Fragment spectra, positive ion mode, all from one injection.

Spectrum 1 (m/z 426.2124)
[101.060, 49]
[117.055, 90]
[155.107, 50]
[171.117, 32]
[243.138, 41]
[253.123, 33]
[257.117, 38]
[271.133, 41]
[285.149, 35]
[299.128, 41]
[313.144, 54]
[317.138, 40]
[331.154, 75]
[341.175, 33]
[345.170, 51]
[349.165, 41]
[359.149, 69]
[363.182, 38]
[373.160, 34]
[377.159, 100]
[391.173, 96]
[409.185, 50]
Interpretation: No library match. No confident formula. By mass alone: 171.117 C13H15+, 155.107 C9H15O2+, 117.055 C5H9O3+, 101.060 C5H9O2+. Elutes at 7.9 min.

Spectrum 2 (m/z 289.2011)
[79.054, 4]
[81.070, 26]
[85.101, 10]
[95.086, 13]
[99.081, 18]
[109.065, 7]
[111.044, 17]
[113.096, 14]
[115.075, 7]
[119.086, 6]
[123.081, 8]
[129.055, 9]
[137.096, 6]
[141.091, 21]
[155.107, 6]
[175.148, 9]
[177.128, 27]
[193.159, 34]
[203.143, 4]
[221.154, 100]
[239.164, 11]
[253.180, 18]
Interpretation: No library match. No confident formula. By mass alone: 141.091 C8H13O2+, 113.096 C7H13O+, 99.081 C6H11O+, 95.086 C7H11+, 81.070 C6H9+. Elutes at 7.9 min.

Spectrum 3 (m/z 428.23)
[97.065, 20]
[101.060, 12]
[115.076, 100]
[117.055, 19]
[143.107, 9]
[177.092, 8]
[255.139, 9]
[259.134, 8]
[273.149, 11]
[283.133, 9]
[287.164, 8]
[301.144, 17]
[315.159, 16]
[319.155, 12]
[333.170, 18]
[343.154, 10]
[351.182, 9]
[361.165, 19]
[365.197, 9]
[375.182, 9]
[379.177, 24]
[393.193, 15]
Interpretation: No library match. No confident formula. By mass alone: 143.107 C8H15O2+, 117.055 C5H9O3+, 115.076 C6H11O2+, 101.060 C5H9O2+, 97.065 C6H9O+. Elutes at 8.0 min.

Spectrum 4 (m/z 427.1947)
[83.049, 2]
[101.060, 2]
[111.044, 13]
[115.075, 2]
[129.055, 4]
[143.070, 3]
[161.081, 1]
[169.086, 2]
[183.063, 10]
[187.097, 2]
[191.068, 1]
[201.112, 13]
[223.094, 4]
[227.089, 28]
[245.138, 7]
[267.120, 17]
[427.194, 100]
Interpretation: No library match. No confident formula. By mass alone: 169.086 C9H13O3+, 143.070 C7H11O3+, 129.055 C6H9O3+, 111.044 C6H7O2+, 101.060 C5H9O2+. Elutes at 8.1 min.

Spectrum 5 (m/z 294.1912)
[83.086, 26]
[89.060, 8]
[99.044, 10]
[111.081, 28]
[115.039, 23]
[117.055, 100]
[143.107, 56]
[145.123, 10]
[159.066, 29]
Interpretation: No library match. No confident formula. By mass alone: 145.123 C8H17O2+, 143.107 C8H15O2+, 117.055 C5H9O3+, 89.060 C4H9O2+, 83.086 C6H11+. Elutes at 8.2 min.

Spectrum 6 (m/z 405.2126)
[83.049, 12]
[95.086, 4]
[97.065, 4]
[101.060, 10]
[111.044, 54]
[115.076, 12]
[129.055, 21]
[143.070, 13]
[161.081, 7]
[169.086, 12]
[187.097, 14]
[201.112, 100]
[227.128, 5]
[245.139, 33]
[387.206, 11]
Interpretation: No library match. No confident formula. By mass alone: 169.086 C9H13O3+, 143.070 C7H11O3+, 129.055 C6H9O3+, 115.076 C6H11O2+, 111.044 C6H7O2+. Elutes at 8.2 min.

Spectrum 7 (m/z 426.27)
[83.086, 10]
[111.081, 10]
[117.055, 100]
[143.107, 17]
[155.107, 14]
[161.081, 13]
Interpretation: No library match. No confident formula. By mass alone: 161.081 C7H13O4+, 155.107 C9H15O2+, 143.107 C8H15O2+, 117.055 C5H9O3+, 83.086 C6H11+. Elutes at 8.2 min.

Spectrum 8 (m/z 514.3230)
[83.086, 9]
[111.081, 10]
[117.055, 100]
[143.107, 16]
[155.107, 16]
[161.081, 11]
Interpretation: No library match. No confident formula. By mass alone: 161.081 C7H13O4+, 155.107 C9H15O2+, 143.107 C8H15O2+, 117.055 C5H9O3+, 111.081 C7H11O+. Elutes at 8.3 min.

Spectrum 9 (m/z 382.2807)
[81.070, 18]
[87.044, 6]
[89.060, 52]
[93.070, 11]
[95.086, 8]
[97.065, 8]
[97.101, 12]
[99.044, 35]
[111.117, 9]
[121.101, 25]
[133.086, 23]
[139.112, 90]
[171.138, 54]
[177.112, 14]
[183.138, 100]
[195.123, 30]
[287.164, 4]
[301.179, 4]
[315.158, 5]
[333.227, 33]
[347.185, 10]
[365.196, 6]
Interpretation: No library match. No confident formula. By mass alone: 171.138 C10H19O2+, 139.112 C9H15O+, 121.101 C9H13+, 99.044 C5H7O2+, 89.060 C4H9O2+. Often a marker: 89.060 (polyethylene glycol unit); isomers are possible. Elutes at 8.3 min.

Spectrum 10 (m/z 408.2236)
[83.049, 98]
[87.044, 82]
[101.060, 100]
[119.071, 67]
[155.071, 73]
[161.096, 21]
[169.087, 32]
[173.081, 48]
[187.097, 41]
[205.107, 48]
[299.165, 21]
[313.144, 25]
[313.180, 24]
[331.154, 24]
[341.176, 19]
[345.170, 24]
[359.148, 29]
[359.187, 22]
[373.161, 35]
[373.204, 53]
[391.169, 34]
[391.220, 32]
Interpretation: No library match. No confident formula. By mass alone: 155.071 C8H11O3+, 119.071 C5H11O3+, 101.060 C5H9O2+, 87.044 C4H7O2+, 83.049 C5H7O+. Elutes at 8.3 min.

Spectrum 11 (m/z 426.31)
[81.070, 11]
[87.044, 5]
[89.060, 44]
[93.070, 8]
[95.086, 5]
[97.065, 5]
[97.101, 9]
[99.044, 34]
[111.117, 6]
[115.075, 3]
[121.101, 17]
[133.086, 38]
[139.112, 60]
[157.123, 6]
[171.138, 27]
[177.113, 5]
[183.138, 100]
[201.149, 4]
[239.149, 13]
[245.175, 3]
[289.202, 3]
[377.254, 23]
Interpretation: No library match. No confident formula. By mass alone: 171.138 C10H19O2+, 139.112 C9H15O+, 133.086 C6H13O3+, 99.044 C5H7O2+, 89.060 C4H9O2+. Often a marker: 133.086 (polyethylene glycol unit), 89.060 (polyethylene glycol unit); isomers are possible. Elutes at 8.4 min.

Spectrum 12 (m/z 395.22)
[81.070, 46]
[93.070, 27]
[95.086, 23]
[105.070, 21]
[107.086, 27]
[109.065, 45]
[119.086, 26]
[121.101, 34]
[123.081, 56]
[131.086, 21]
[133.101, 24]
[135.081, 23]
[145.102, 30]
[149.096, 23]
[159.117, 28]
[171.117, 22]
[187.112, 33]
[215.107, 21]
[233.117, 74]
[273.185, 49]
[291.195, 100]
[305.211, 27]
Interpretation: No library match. No confident formula. By mass alone: 145.102 C11H13+, 123.081 C8H11O+, 121.101 C9H13+, 109.065 C7H9O+, 81.070 C6H9+. Elutes at 8.4 min.

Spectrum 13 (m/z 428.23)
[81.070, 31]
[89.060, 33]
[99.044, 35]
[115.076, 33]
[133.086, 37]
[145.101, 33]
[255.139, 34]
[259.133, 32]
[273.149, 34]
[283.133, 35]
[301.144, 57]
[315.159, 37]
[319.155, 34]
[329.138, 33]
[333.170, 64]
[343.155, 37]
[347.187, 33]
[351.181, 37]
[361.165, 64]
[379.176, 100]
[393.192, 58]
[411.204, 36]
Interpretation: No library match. No confident formula. By mass alone: 145.101 C11H13+, 133.086 C6H13O3+, 115.076 C6H11O2+, 99.044 C5H7O2+, 89.060 C4H9O2+. Often a marker: 133.086 (polyethylene glycol unit), 89.060 (polyethylene glycol unit); isomers are possible. Elutes at 8.4 min.

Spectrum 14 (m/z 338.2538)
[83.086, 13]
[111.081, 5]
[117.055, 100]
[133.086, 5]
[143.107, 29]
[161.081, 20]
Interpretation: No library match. No confident formula. By mass alone: 133.086 C6H13O3+, 117.055 C5H9O3+, 111.081 C7H11O+, 83.086 C6H11+. Elutes at 8.5 min.

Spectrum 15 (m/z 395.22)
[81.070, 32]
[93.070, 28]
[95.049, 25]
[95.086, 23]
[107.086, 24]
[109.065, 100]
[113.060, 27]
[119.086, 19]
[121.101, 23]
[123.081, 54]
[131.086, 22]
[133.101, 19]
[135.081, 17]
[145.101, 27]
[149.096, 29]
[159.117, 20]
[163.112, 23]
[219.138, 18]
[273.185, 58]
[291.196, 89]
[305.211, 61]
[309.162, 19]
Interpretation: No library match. No confident formula. By mass alone: 149.096 C10H13O+, 123.081 C8H11O+, 109.065 C7H9O+, 93.070 C7H9+, 81.070 C6H9+. Elutes at 8.7 min.

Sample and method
Source given for the study: environmental samples
Acquired on: Q Exactive
Study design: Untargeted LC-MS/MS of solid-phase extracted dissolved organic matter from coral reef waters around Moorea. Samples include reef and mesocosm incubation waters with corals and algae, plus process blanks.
Extract: solid-phase extraction (PPL)
Material: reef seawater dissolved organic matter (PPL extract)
Setting: coral reef, Moorea
Dataset: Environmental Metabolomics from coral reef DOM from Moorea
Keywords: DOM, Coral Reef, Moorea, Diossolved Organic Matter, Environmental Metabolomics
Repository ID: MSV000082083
